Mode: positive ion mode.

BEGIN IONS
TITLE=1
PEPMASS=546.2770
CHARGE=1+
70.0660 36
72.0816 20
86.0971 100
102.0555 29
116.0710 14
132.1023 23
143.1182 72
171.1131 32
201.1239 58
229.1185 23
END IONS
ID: C23H40N5O10+; most likely C23H39N5O10 as [M+H]+. No structure assigned. Retention time: 9.4 min.
Assigned peaks: 229.1185 = C10H17N2O4+; 201.1239 = C9H17N2O3+; 171.1131 = C8H15N2O2+; 143.1182 = C7H15N2O+; 132.1023 = C6H14NO2+; 116.0710 = C5H10NO2+; 102.0555 = C4H8NO2+; 86.0971 = C5H12N+; 72.0816 = C4H10N+; 70.0660 = C4H8N+

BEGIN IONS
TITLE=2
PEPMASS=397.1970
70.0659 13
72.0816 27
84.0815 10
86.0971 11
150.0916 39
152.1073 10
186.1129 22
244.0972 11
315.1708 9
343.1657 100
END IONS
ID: C19H29N2O7+; most likely C19H28N2O7 as [M+H]+. No structure assigned. Class: Carboxylic acids and derivatives. Retention time: 9.4 min.
Assigned peaks: 343.1657 = C19H23N2O4+ (3 H2O lost); 315.1708 = C18H23N2O3+ (CH6O4 lost); 186.1129 = C9H16NO3+; 152.1073 = C9H14NO+; 150.0916 = C9H12NO+; 86.0971 = C5H12N+; 84.0815 = C5H10N+; 72.0816 = C4H10N+; 70.0659 = C4H8N+

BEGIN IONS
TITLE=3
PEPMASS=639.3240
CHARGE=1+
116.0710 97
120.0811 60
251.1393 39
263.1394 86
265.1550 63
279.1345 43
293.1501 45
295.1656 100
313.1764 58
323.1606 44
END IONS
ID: Tentative composition C30H47N4O11+. Retention time: 9.3 min.
Assigned peaks: 323.1606 = C16H23N2O5+; 313.1764 = C15H25N2O5+; 295.1656 = C15H23N2O4+; 293.1501 = C15H21N2O4+; 279.1345 = C14H19N2O4+; 265.1550 = C14H21N2O3+; 263.1394 = C14H19N2O3+; 251.1393 = C13H19N2O3+; 120.0811 = C8H10N+; 116.0710 = C5H10NO2+
Candidates for C30H46N4O11 [M+H]+, with the chance of each: CC(C)CC(NC(=O)C(NCC(=O)C(O)C(O)C(O)CO)C(C)O)C(=O)NC(Cc1ccccc1)C(=O)N1CCCC1C(=O)O (in silico) (0.14); something else (0.86)

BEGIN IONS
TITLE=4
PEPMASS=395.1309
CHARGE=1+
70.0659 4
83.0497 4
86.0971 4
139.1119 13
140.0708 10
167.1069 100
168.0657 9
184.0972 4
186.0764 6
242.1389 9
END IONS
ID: Tentative composition C15H19N6O7+. This ion alone may not settle the call. Retention time: 9.4 min.
Assigned peaks: 186.0764 = C8H12NO4+; 184.0972 = C9H14NO3+; 168.0657 = C8H10NO3+; 167.1069 = C10H15O2+; 140.0708 = C7H10NO2+; 139.1119 = C9H15O+; 70.0659 = C4H8N+

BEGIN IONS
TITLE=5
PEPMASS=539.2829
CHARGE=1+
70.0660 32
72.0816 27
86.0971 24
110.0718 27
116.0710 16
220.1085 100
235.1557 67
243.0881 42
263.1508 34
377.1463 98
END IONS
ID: Fragments with one fitting formula: 116.0710 C5H10NO2+, 86.0971 C5H12N+, 72.0816 C4H10N+, 70.0660 C4H8N+. Possible markers: 70.0660 (proline immonium). Retention time: 9.4 min.

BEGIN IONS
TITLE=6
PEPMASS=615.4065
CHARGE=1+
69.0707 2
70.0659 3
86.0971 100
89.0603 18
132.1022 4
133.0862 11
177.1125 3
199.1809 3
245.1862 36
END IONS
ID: Fragments with one fitting formula: 89.0603 C4H9O2+, 86.0971 C5H12N+. Possible markers: 89.0603 (polyethylene glycol unit), 86.0971 (leucine or isoleucine immonium). Tentative formulas, best first: C28H59N2O12+ (score 0.09, explains 89%). Retention time: 9.5 min.

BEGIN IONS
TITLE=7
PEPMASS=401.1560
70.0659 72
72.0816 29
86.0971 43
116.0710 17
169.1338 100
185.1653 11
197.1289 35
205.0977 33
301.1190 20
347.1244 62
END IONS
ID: Neutral losses: 3 H2O to 347.1244. Tentative formulas, best first: C17H25N2O9+ (score 0.63, explains 94%). Under C17H25N2O9+: main product ions: 347.1244 C17H19N2O6+, 301.1190 C16H17N2O4+, 205.0977 C11H13N2O2+, 197.1289 C10H17N2O2+, 185.1653 C10H21N2O+, 169.1338 C9H17N2O+, 116.0710 C5H10NO2+, 86.0971 C5H12N+, 72.0816 C4H10N+, 70.0659 C4H8N+. Retention time: 9.3 min.

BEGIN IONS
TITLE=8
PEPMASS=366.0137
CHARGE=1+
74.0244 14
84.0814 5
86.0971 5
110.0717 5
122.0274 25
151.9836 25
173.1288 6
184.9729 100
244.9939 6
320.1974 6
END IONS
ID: Fragments with one fitting formula: 86.0971 C5H12N+, 74.0244 C2H4NO2+. Tentative formulas, best first: C15H13ClN3O2S2+ (score 0.20, explains 84%). Retention time: 9.4 min.

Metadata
Organism or sample type: Mus musculus
Mass spectrometer: Q-Exactive
Study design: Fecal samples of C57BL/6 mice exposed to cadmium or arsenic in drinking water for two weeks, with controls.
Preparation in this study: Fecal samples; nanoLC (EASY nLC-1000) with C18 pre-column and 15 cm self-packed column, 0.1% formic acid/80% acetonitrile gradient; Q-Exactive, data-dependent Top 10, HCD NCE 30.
Time: 2 weeks exposure
Strain: C57BL/6
Medium: drinking water
Material: feces
Method: nanoLC Q-Exactive positive DDA
Project: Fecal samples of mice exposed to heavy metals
